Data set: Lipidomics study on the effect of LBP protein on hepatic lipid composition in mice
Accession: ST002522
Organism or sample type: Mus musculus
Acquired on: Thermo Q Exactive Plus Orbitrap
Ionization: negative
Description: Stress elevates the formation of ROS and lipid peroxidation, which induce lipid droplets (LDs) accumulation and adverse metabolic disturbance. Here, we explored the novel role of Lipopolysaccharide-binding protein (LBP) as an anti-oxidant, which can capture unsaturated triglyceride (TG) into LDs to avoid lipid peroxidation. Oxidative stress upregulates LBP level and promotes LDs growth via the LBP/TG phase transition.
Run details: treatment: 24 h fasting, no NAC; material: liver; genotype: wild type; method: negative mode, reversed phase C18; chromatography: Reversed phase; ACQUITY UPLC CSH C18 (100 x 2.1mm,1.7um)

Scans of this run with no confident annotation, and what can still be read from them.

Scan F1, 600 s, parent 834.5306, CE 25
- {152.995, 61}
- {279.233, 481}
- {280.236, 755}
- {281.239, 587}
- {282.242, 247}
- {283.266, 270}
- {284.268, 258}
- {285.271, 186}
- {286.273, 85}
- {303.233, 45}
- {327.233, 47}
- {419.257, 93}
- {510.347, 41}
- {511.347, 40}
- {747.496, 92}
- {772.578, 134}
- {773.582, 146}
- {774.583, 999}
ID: Ion formula C46H77NO10P-; adduct and structure open. A better scan would help confirm this. Some main peaks are unassigned, so the spectrum may be mixed. The spectrum may be mixed.

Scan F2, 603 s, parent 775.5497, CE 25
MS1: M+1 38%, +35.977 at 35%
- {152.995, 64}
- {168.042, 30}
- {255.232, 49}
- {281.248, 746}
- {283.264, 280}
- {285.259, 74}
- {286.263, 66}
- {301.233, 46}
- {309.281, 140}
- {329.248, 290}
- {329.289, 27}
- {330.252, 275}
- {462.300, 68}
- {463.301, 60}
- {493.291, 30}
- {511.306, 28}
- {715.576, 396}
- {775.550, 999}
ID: Tentatively the lipid PE O-40:7 (C45H78NO7P, [M-H]-). The selected precursor is its M+1 isotope peak. Confidence 0.65.

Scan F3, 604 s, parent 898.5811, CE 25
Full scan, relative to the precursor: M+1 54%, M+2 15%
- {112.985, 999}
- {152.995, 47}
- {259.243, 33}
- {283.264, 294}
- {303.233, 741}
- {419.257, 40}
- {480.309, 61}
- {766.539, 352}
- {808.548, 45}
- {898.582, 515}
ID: Ion formula C48H85NO12P-; adduct and structure open. Class: Glycerophospholipids. A better scan would help confirm this. Confidence 0.92.
Peak formulas, by exact mass: 152.995 C3H6O5P-; 283.264 C18H35O2-; 303.233 C20H31O2-; 480.309 C23H47NO7P-; 766.539 C43H77NO8P-; 808.548 C45H79NO9P- loss of C3H6O3; 898.582 precursor

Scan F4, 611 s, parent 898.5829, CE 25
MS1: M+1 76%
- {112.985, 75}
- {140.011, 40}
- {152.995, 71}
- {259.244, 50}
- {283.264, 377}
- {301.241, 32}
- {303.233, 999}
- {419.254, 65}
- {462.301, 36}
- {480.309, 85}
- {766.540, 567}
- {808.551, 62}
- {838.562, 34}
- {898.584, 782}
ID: C48H85NO12P-; most likely C48H86NO12P as [M-H]-. No structure assigned. Class: Glycerophospholipids. Confidence 0.73.
Peak formulas, by exact mass: 140.011 C2H7NO4P-; 152.995 C3H6O5P-; 259.244 C19H31-; 283.264 C18H35O2-; 303.233 C20H31O2-; 480.309 C23H47NO7P-; 766.540 C43H77NO8P-; 808.551 C45H79NO9P- loss of C3H6O3; 898.584 precursor

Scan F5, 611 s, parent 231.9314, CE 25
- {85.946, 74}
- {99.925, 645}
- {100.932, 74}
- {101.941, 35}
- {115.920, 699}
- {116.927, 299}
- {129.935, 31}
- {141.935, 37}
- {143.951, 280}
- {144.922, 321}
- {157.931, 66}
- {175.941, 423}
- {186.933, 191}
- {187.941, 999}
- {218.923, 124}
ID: Likely inorganic or metal-containing ion. Confidence 0.80.

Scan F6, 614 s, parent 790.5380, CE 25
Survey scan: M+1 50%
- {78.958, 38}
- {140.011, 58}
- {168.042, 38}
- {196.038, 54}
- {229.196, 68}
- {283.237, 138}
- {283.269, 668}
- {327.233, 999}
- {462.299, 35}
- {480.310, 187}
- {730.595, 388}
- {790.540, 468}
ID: C45H77NO8P-; most likely C45H78NO8P as [M-H]-. No structure assigned.

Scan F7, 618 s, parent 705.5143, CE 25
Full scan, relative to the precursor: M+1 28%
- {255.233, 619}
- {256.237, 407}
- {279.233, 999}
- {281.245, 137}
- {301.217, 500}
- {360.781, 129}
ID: Formula: undetermined. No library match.

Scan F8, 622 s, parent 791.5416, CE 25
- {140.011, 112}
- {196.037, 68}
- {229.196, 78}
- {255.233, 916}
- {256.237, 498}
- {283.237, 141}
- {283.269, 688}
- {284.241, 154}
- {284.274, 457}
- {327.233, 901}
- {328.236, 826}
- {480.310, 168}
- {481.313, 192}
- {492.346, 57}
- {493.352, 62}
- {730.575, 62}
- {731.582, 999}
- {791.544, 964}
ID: Ion formula C45H77NO8P-; adduct and structure open. The selected precursor is its M+1 isotope peak.

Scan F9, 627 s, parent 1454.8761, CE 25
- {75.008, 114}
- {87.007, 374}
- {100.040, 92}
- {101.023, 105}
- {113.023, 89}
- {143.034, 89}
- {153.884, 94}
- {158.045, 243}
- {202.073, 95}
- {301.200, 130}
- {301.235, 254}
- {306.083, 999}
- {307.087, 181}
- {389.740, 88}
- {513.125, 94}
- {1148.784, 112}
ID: Tentatively CCCCCCCCCCCCCC=CC(O)C(COC1OC(CO)C(OC2OC(CO)C(OC3OC(CO)C(O)C(O)C3NC(C)=O)C(OC3(C(=O)O)CC(O)C(NC(=O)CO)C(C(O)C(O)CO)O3)C2O)C(O)C1O)NC(=O)CCCCCCCCCCCCCCCCCCCCC or a related isomer (C71H129N3O27, [M-H]-). A better scan would help confirm this. Confidence 0.51.
Peak formulas, by exact mass: 100.040 C4H6NO2-; 143.034 C6H7O4-; 158.045 C6H8NO4-; 306.083 C11H16NO9-; 1148.784 C64H110NO16-
Structure candidates for C71H129N3O27 [M-H]-, most likely first: CCCCCCCCCCCCCC=CC(O)C(COC1OC(CO)C(OC2OC(CO)C(OC3OC(CO)C(O)C(O)C3NC(C)=O)C(OC3(C(=O)O)CC(O)C(NC(=O)CO)C(C(O)C(O)CO)O3)C2O)C(O)C1O)NC(=O)CCCCCCCCCCCCCCCCCCCCC: 0.12; none of these: 0.88

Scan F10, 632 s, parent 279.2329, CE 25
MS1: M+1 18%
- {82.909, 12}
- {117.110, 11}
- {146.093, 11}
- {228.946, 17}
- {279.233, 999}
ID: Tentative composition C18H31O2-. May be an in-source fragment.

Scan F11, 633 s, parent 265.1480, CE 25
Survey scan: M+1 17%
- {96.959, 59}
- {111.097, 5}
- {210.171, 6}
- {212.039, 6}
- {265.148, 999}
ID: Tentative composition C12H25O4S-.

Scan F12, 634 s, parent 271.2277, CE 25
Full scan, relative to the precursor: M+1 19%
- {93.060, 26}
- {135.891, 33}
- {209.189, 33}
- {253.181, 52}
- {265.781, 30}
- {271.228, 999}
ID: Tentative composition C16H31O3-. A better scan would help confirm this.

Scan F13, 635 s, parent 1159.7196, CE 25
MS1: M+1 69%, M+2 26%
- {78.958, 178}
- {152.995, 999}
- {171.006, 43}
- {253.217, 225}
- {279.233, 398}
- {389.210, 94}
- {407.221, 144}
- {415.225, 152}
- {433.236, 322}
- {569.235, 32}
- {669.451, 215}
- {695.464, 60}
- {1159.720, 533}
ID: C61H109O16P2-; most likely C61H110O16P2 as [M-H]-. No structure assigned. Class: Glycerophospholipids. Confidence 0.78.
Peak formulas, by exact mass: 152.995 C3H6O5P-; 171.006 C3H8O6P-; 253.217 C16H29O2-; 279.233 C18H31O2-; 389.210 C19H34O6P-; 407.221 C19H36O7P-; 415.225 C21H36O6P-; 433.236 C21H38O7P-; 669.451 C37H66O8P-; 1159.720 precursor
Structure candidates for C61H110O16P2 [M-H]-, most likely first: CCCCCC=CCC=CCCCCCCCC(=O)OCC(COP(=O)(O)OCC(O)COP(=O)(O)OCC(O)COC(=O)CCCCCCCC=CCCCCCC)OC(=O)CCCCCCCC=CCC=CCCCCC: 0.09; CCCCCC=CCC=CCCCCCCCC(=O)OCC(O)COP(=O)(O)OCC(O)COP(=O)(O)OCC(COC(=O)CCCCCCCC=CCCCCCC)OC(=O)CCCCCCCC=CCC=CCCCCC: 0.06; CCCCCC=CCC=CCCCCCCCC(=O)OCC(O)COP(=O)(O)OCC(O)COP(=O)(O)OCC(COC(=O)CCCCCCCC=CCC=CCCCCC)OC(=O)CCCCCCCC=CCCCCCC: 0.04; none of these: 0.81

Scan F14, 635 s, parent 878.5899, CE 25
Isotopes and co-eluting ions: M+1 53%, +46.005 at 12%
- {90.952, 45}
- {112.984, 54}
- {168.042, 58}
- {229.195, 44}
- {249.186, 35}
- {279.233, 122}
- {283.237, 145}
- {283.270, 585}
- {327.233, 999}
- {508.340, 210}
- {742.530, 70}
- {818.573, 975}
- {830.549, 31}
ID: C49H85NO10P-; most likely C48H84NO8P as [M+HCOO]-. No structure assigned.

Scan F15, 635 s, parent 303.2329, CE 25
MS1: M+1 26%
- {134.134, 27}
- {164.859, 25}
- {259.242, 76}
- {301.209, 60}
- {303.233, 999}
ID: Ion formula C20H31O2-; adduct and structure open. May be an in-source fragment.

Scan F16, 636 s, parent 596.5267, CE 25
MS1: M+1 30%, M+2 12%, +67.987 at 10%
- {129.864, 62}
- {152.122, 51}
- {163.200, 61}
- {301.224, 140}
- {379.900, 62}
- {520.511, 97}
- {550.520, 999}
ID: Ion formula C36H70NO5-; adduct and structure open. A better scan would help confirm this. Confidence 0.94.
Peak formulas, by exact mass: 550.520 C35H68NO3- loss of CH2O2

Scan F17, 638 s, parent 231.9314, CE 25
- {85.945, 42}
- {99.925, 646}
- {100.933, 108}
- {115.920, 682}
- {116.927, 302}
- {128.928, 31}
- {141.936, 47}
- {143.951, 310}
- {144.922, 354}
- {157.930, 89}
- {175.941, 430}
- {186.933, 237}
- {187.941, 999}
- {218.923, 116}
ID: Likely inorganic or metal-containing ion. Confidence 0.80.

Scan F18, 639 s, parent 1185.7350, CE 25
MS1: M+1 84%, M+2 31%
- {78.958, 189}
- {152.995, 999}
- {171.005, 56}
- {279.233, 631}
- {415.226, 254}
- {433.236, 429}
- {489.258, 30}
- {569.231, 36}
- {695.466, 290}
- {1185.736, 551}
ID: C63H111O16P2-; most likely C63H112O16P2 as [M-H]-. No structure assigned. Class: Glycerophospholipids. Confidence 0.74.
Peak formulas, by exact mass: 152.995 C3H6O5P-; 171.005 C3H8O6P-; 279.233 C18H31O2-; 415.226 C21H36O6P-; 433.236 C21H38O7P-; 695.466 C39H68O8P-; 1185.736 precursor
Structure candidates for C63H112O16P2 [M-H]-, most likely first: CCCCCC=CCC=CCCCCCCCC(=O)OCC(O)COP(=O)(O)OCC(O)COP(=O)(O)OCC(COC(=O)CCCCCCCC=CCC=CCCCCC)OC(=O)CCCCCCCC=CCC=CCCCCC: 0.43; 1,2,2'-trilinoleoyl-,1'-monolysocardiolipin, CCCCCC=CCC=CCCCCCCCC(=O)OCC(COP(=O)(O)OCC(O)COP(=O)(O)OCC(CO)OC(=O)CCCCCCCC=CCC=CCCCCC)OC(=O)CCCCCCCC=CCC=CCCCCC: 0.15; none of these: 0.42

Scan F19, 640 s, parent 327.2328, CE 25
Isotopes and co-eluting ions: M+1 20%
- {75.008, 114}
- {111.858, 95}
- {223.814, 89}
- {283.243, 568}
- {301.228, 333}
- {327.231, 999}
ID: Tentative composition C22H31O2-. May be an in-source fragment.

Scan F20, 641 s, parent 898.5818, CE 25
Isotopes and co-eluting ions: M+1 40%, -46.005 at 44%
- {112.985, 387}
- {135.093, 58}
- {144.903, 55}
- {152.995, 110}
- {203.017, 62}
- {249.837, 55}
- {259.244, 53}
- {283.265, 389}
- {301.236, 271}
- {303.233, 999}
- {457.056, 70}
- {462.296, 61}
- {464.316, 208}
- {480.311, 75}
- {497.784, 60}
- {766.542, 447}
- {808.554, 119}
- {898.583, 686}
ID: Ion formula C48H85NO12P-; adduct and structure open. Class: Glycerophospholipids. A better scan would help confirm this. Confidence 0.92.
Peak formulas, by exact mass: 283.265 C18H35O2-; 303.233 C20H31O2-; 464.316 C30H42NO3-; 480.311 C30H42NO4-; 898.583 precursor

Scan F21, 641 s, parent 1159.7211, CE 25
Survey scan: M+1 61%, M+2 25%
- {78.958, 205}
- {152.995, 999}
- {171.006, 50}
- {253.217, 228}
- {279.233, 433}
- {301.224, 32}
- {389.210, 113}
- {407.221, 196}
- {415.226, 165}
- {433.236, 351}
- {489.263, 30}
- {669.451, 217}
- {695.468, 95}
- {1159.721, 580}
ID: C61H109O16P2-; most likely C61H110O16P2 as [M-H]-. No structure assigned. Class: Glycerophospholipids. Confidence 0.78.
Peak formulas, by exact mass: 152.995 C3H6O5P-; 171.006 C3H8O6P-; 253.217 C16H29O2-; 279.233 C18H31O2-; 389.210 C19H34O6P-; 407.221 C19H36O7P-; 415.226 C21H36O6P-; 433.236 C21H38O7P-; 669.451 C37H66O8P-; 1159.721 precursor
Structure candidates for C61H110O16P2 [M-H]-, most likely first: CCCCCC=CCC=CCCCCCCCC(=O)OCC(COP(=O)(O)OCC(O)COP(=O)(O)OCC(O)COC(=O)CCCCCCCC=CCCCCCC)OC(=O)CCCCCCCC=CCC=CCCCCC: 0.09; CCCCCC=CCC=CCCCCCCCC(=O)OCC(O)COP(=O)(O)OCC(O)COP(=O)(O)OCC(COC(=O)CCCCCCCC=CCCCCCC)OC(=O)CCCCCCCC=CCC=CCCCCC: 0.06; CCCCCC=CCC=CCCCCCCCC(=O)OCC(O)COP(=O)(O)OCC(O)COP(=O)(O)OCC(COC(=O)CCCCCCCC=CCC=CCCCCC)OC(=O)CCCCCCCC=CCCCCCC: 0.04; none of these: 0.81

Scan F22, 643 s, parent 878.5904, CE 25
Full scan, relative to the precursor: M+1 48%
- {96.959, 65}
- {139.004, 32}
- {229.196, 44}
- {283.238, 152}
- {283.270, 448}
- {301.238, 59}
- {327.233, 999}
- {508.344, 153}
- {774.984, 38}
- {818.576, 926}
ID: C49H85NO10P-; most likely C48H84NO8P as [M+HCOO]-. No structure assigned.

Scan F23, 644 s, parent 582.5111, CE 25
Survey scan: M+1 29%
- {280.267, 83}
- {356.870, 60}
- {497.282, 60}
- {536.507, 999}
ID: Ion formula C35H68NO5-; adduct and structure open. A better scan would help confirm this.

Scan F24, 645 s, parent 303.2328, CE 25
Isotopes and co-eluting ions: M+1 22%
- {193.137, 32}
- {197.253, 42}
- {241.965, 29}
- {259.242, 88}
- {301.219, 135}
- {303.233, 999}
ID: Tentative composition C20H31O2-. May be an in-source fragment.

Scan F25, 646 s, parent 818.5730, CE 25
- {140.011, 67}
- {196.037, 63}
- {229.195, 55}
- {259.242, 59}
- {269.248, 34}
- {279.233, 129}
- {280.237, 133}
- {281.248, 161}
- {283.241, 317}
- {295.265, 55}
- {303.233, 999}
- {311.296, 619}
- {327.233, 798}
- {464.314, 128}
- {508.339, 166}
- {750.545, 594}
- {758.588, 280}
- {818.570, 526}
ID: Tentatively the lipid PE 42:6 (C47H82NO8P, [M-H]-). A better scan would help confirm this. Confidence 0.56. The spectrum may be mixed.
Peak formulas, by exact mass: 140.011 C2H7NO4P-; 196.037 C5H11NO5P-; 259.242 C19H31-; 279.233 C18H31O2-; 281.248 C18H33O2-; 303.233 C20H31O2-; 311.296 C20H39O2-; 327.233 C22H31O2-; 464.314 C23H47NO6P-; 508.339 C25H51NO7P-; 750.545 C43H77NO7P- loss of C4H4O; 818.570 precursor
